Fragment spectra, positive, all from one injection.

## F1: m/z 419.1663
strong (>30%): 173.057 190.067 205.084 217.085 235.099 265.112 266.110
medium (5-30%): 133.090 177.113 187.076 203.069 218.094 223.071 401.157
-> Losses from the precursor: H2O to 401.157. Ion formula C22H27O8+; adduct and structure open. This scan alone may not settle the call. Much of the strong signal is not assigned to this ion. Elutes at 218 s.

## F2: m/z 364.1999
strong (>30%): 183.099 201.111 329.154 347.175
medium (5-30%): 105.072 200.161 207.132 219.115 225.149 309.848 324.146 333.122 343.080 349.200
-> Losses from the precursor: NH3 to 347.175. Formula: undetermined. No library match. Elutes at 223 s.

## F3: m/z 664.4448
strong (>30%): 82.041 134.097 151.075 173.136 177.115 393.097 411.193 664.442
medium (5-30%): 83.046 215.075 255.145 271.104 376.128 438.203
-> Low-mass fragments fit 134.097 C9H12N+. Formula: undetermined. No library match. Elutes at 241 s.

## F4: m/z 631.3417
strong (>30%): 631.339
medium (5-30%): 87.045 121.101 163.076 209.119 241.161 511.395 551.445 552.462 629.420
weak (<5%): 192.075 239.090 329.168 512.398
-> Low-mass fragments fit 121.101 C9H13+, 87.045 C4H7O2+. Formula: undetermined. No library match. Elutes at 490 s.

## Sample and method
Organism: Homo sapiens
Mass spectrometer: maXis
Study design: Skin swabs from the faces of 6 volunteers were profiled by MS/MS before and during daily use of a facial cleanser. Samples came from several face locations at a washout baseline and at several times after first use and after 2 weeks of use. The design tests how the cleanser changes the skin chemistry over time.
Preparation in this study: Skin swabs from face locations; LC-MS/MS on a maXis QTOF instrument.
Sample metadata: material: facial skin swab; time: day 14, 84 hours after use; treatment: Colgate facial cleanser
Study: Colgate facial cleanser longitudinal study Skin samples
